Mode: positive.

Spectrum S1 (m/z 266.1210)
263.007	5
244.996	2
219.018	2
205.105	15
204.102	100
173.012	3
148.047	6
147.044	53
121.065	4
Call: Likely formula C14H20NO2S ([M]+, ion C14H20NO2S+). Elutes at 0.8 min.
Structure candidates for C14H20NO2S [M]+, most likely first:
- 0.24 C[S+](C)CCCNC(=O)C=Cc1ccc(O)cc1 (in silico)
- 0.76 none of these
Annotated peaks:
- m/z 204.102 C12H14NO2+ (C2H6S lost)
- m/z 147.044 C9H7O2+
- m/z 121.065 C8H9O+

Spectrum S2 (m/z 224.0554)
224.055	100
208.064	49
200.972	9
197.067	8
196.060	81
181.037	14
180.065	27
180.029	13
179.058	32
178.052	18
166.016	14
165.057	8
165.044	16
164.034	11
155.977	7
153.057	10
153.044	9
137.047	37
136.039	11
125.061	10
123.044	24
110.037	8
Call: Ion formula probably C10H10NO5+. Elutes at 0.8 min.
Annotated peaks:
- m/z 224.055 precursor
- m/z 196.060 C9H10NO4+ (CO lost)
- m/z 180.065 C9H10NO3+ (CO2 lost)
- m/z 180.029 C8H6NO4+ (C2H4O lost)
- m/z 179.058 C9H9NO3+•
- m/z 164.034 C8H6NO3+ (C2H4O2 lost)
- m/z 137.047 C7H7NO2+•
- m/z 136.039 C7H6NO2+ (C3H4O3 lost)
- m/z 123.044 C7H7O2+

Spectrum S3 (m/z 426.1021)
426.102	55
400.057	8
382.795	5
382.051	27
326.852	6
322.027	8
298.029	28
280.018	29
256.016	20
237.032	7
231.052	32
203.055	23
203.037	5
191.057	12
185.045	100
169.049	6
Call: Ion formula probably C16H21NNaO11+. This scan alone may not settle the call. Elutes at 0.8 min.
Structure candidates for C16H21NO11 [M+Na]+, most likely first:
- 0.29 COc1ccc2c(c1OC)OC(OC1OC(CO)C(O)C(O)C1O)C(=O)N2O
- 0.03 COc1ccc2c(c1)OC(O)(C1(O)C(O)OC(CO)C(O)C1O)C(=O)N2OC
- 0.68 none of these
Annotated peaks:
- m/z 426.102 precursor
- m/z 382.051 C14H15NaO11+•
- m/z 298.029 C10H11NaO9+•
- m/z 231.052 C9H11O7+
- m/z 203.055 C8H11O6+
- m/z 191.057 C7H11O6+
- m/z 185.045 C8H9O5+

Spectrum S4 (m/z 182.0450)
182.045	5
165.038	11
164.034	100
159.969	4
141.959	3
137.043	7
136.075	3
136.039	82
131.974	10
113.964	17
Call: [M+H]+ of C8H7NO4, probably DIBOA, O=C1C(O)Oc2ccccc2N1O. Elutes at 0.8 min.
Structure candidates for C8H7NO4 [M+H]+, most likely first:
- 0.76 DIBOA, O=C1C(O)Oc2ccccc2N1O
- 0.04 O=C1Nc2ccc(O)cc2OC1O
- 0.20 none of these
Annotated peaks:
- m/z 182.045 precursor
- m/z 164.034 C8H6NO3+ (H2O lost)
- m/z 136.039 C7H6NO2+ (CH2O2 lost)

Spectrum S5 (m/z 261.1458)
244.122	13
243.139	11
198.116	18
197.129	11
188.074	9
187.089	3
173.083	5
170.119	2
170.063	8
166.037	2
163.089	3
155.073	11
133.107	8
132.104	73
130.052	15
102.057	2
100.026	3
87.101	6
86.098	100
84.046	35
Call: Ion formula probably C11H21N2O5+. This scan alone may not settle the call. Some main peaks are unassigned, so the spectrum may be mixed. Elutes at 0.8 min.

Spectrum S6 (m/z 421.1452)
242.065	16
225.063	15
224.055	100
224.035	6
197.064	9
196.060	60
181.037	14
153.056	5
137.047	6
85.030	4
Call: Likely COc1ccc2c(c1OC)OC(OC1OC(CO)C(O)C(O)C1O)C(=O)N2O or a close isomer (C16H21NO11, [M+NH4]+). Likely class: Organooxygen compounds. Elutes at 0.8 min.
Structure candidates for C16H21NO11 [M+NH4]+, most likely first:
- 0.72 COc1ccc2c(c1OC)OC(OC1OC(CO)C(O)C(O)C1O)C(=O)N2O
- 0.28 none of these
Annotated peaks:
- m/z 225.063 C10H11NO5+•
- m/z 224.055 C10H10NO5+
- m/z 196.060 C9H10NO4+
- m/z 181.037 C8H7NO4+•

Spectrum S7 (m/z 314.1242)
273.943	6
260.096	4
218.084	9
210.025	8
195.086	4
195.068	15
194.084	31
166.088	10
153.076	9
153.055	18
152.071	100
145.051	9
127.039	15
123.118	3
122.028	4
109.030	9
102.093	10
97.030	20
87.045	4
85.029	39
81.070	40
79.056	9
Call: Ion formula probably C14H20NO7+. Another ion of the same compound would help confirm this. Elutes at 0.9 min.
Annotated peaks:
- m/z 195.068 C13H9NO+•
- m/z 153.055 C8H9O3+
- m/z 152.071 C8H10NO2+
- m/z 127.039 C6H7O3+
- m/z 85.029 C4H5O2+
- m/z 81.070 C6H9+

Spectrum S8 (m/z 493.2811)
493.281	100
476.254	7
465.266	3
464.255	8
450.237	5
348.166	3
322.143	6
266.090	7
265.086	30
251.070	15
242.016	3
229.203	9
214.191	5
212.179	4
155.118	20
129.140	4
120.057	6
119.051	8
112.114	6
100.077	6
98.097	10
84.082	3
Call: [M+H]+ of C28H36N4O4; a weak lead is O=C1C2c3cc(ccc3OC2c2ccc(O)cc2)C2CC(O)=NCCCN1CCCCNCCCN2 or something close to it. Likely class: 2-arylbenzofuran flavonoids. Elutes at 0.9 min.
Structure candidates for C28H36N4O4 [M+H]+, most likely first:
- 0.35 O=C1C2c3cc(ccc3OC2c2ccc(O)cc2)C2CC(O)=NCCCN1CCCCNCCCN2
- 0.12 O=C1CC2NCCCNCCCCN(CCCN1)C(=O)C=Cc1ccc(O)c(c1)Oc1ccc2cc1
- 0.11 O=C1CC2NCCCNCCCCN(CCCN1)C(=O)C1c3c(cccc32)OC1c1ccc(O)cc1
- 0.06 O=C1CC2NCCCCNCCCN(CCCN1)C(=O)C1c3cc2ccc3OC1c1ccc(O)cc1
- 0.36 none of these
Annotated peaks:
- m/z 493.281 precursor
- m/z 476.254 C28H34N3O4+ (NH3 lost)
- m/z 465.266 C27H35N3O4+•
- m/z 464.255 C27H34N3O4+ (CH3N lost)
- m/z 322.143 C18H18N4O2+•
- m/z 251.070 C16H11O3+
- m/z 229.203 C11H25N4O+
- m/z 214.191 C11H24N3O+
- m/z 155.118 C8H15N2O+
- m/z 120.057 C8H8O+•
- m/z 98.097 C6H12N+
- m/z 84.082 C5H10N+

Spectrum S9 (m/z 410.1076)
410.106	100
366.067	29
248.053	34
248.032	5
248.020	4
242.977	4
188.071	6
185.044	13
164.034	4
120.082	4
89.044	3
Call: Likely formula C16H21NO10 ([M+Na]+, ion C16H21NNaO10+). This scan alone may not settle the call. Elutes at 0.9 min.
Structure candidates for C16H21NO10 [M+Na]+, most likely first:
- 0.34 COc1ccc2c(c1OC)OC(OC1OC(CO)C(O)C(O)C1O)C(=O)N2
- 0.03 CON1C(=O)C(OC2OC(CO)C(O)C(O)C2O)Oc2cc(CO)ccc21
- 0.63 none of these
Annotated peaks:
- m/z 410.106 precursor
- m/z 248.053 C10H11NNaO5+
- m/z 188.071 C11H10NO2+
- m/z 185.044 C6H10NaO5+
- m/z 164.034 C8H6NO3+
- m/z 120.082 C8H10N+

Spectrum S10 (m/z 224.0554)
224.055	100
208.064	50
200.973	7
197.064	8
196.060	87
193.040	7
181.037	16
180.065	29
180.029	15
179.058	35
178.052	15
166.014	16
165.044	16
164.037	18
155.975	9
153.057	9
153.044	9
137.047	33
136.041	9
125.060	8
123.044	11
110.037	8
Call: Ion formula probably C10H10NO5+. Elutes at 0.9 min.
Annotated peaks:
- m/z 224.055 precursor
- m/z 196.060 C9H10NO4+ (CO lost)
- m/z 181.037 C8H7NO4+•
- m/z 180.065 C9H10NO3+ (CO2 lost)
- m/z 180.029 C8H6NO4+ (C2H4O lost)
- m/z 179.058 C9H9NO3+•
- m/z 166.014 C7H4NO4+ (C3H6O lost)
- m/z 137.047 C7H7NO2+•
- m/z 125.060 C7H9O2+ (C3HNO3 lost)
- m/z 123.044 C7H7O2+

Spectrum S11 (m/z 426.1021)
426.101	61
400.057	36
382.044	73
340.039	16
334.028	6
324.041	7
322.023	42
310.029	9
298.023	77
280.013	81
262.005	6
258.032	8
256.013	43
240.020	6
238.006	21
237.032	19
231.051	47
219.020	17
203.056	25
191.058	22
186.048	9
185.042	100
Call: Ion formula probably C16H21NNaO11+. This scan alone may not settle the call. Some main peaks are unassigned, so the spectrum may be mixed. Elutes at 0.9 min.

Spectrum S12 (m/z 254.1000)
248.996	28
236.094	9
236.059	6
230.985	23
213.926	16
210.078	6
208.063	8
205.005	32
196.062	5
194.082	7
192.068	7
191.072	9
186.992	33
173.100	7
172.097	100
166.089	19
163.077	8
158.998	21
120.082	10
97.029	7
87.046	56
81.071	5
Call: Likely formula C10H17NO5 ([M+Na]+, ion C10H17NNaO5+). Elutes at 0.9 min.

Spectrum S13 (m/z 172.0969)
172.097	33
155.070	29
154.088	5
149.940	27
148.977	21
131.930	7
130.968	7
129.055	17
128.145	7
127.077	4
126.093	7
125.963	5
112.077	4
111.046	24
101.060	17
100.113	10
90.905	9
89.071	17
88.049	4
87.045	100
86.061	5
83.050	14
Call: Ion formula probably C8H14NO3+. Possibly formed in the source. Elutes at 0.9 min.
Annotated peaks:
- m/z 172.097 precursor
- m/z 155.070 C8H11O3+ (NH3 lost)
- m/z 129.055 C6H9O3+ (C2H5N lost)
- m/z 101.060 C5H9O2+ (C3H5NO lost)
- m/z 100.113 C6H14N+ (C2O3 lost)
- m/z 87.045 C4H7O2+ (C4H7NO lost)
- m/z 86.061 C4H8NO+ (C4H6O2 lost)
- m/z 83.050 C5H7O+ (C3H7NO2 lost)

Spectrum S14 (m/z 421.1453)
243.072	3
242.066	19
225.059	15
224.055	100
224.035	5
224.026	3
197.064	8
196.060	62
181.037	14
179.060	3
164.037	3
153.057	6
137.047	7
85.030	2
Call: Likely COc1ccc2c(c1OC)OC(OC1OC(CO)C(O)C(O)C1O)C(=O)N2O or a close isomer (C16H21NO11, [M+NH4]+). Likely class: Organooxygen compounds. Elutes at 0.9 min.
Structure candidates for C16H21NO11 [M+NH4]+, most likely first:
- 0.72 COc1ccc2c(c1OC)OC(OC1OC(CO)C(O)C(O)C1O)C(=O)N2O
- 0.28 none of these
Annotated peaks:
- m/z 242.066 C10H12NO6+
- m/z 224.055 C10H10NO5+
- m/z 196.060 C9H10NO4+
- m/z 181.037 C8H7NO4+•

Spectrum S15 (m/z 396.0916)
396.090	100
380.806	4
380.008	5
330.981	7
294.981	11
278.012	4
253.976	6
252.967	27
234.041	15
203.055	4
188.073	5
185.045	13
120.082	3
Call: Ion formula probably C15H19NNaO10+. This scan alone may not settle the call. Elutes at 1.0 min.

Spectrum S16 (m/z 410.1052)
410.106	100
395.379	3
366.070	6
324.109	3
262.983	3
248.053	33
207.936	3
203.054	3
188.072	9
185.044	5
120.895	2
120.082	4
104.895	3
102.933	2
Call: Likely formula C16H21NO10 ([M+Na]+, ion C16H21NNaO10+). This scan alone may not settle the call. Elutes at 1.0 min.
Structure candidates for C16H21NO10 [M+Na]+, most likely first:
- 0.38 COc1ccc2c(c1OC)OC(OC1OC(CO)C(O)C(O)C1O)C(=O)N2
- 0.03 CON1C(=O)C(OC2OC(CO)C(O)C(O)C2O)Oc2cc(CO)ccc21
- 0.59 none of these
Annotated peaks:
- m/z 410.106 precursor
- m/z 324.109 C15H18NO7+ (CH3NaO3 lost)
- m/z 248.053 C10H11NNaO5+
- m/z 203.054 C6H12NaO6+
- m/z 188.072 C11H10NO2+
- m/z 120.082 C8H10N+

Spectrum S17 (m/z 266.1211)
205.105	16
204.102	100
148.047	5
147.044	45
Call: Likely formula C14H20NO2S ([M]+, ion C14H20NO2S+). Elutes at 1.0 min.
Structure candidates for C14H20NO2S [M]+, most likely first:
- 0.24 C[S+](C)CCCNC(=O)C=Cc1ccc(O)cc1 (in silico)
- 0.76 none of these
Annotated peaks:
- m/z 204.102 C12H14NO2+ (C2H6S lost)
- m/z 147.044 C9H7O2+

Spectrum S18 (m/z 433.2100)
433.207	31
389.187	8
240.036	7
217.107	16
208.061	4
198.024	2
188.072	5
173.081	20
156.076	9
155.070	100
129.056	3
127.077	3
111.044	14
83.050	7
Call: [M+H]+ of C20H32O10; best candidate, uncertain: 1,4,7,14,17,20-hexaoxacyclohexacosane-8,13,21,26-tetrone, O=C1CCCCC(=O)OCCOCCOC(=O)CCCCC(=O)OCCOCCO1. Elutes at 1.0 min.
Structure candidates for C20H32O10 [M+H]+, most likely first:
- 0.65 1,4,7,14,17,20-hexaoxacyclohexacosane-8,13,21,26-tetrone, O=C1CCCCC(=O)OCCOCCOC(=O)CCCCC(=O)OCCOCCO1
- 0.35 none of these
Annotated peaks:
- m/z 433.207 precursor
- m/z 217.107 C10H17O5+
- m/z 173.081 C8H13O4+
- m/z 155.070 C8H11O3+
- m/z 111.044 C6H7O2+
- m/z 83.050 C5H7O+

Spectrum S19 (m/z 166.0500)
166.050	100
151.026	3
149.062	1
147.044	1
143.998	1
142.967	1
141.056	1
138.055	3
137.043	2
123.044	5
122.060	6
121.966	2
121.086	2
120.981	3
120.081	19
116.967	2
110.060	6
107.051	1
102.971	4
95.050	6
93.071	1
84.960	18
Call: Ion formula C8H8NO3+; adduct and structure open. This scan alone may not settle the call. Elutes at 1.0 min.

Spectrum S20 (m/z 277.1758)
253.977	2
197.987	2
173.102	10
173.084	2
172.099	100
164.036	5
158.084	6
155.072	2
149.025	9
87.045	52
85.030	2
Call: Ion formula probably C12H25N2O5+. Elutes at 1.0 min.
Annotated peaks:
- m/z 172.099 C11H12N2+•
- m/z 87.045 C4H7O2+

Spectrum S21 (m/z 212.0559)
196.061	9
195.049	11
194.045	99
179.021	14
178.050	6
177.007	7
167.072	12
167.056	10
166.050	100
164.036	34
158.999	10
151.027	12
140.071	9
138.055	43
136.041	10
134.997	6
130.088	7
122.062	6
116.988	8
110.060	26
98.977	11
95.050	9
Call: [M+H]+ of C9H9NO5, probably DIMBOA, COc1ccc2c(c1)OC(O)C(=O)N2O. Elutes at 1.0 min.
Structure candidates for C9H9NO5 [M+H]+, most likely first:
- 0.72 DIMBOA, COc1ccc2c(c1)OC(O)C(=O)N2O
- 0.28 none of these
Annotated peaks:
- m/z 194.045 C9H8NO4+ (H2O lost)
- m/z 179.021 C8H5NO4+•
- m/z 166.050 C8H8NO3+ (CH2O2 lost)
- m/z 151.027 C7H5NO3+•
- m/z 140.071 C7H10NO2+ (C2O3 lost)
- m/z 138.055 C7H8NO2+ (C2H2O3 lost)
- m/z 110.060 C6H8NO+
- m/z 95.050 C6H7O+

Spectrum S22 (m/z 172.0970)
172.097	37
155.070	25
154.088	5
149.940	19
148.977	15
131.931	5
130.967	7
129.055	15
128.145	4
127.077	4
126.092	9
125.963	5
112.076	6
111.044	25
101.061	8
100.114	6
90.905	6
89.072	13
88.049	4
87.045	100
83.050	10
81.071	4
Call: Ion formula probably C8H14NO3+. Elutes at 1.0 min.
Annotated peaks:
- m/z 172.097 precursor
- m/z 155.070 C8H11O3+ (NH3 lost)
- m/z 129.055 C6H9O3+ (C2H5N lost)
- m/z 126.092 C7H12NO+ (CH2O2 lost)
- m/z 112.076 C6H10NO+ (C2H4O2 lost)
- m/z 111.044 C6H7O2+ (C2H7NO lost)
- m/z 87.045 C4H7O2+ (C4H7NO lost)
- m/z 83.050 C5H7O+ (C3H7NO2 lost)

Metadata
Species: Zea mays
Instrument: Q-Exactive
Run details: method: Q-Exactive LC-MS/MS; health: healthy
Title: 3D-Maize I
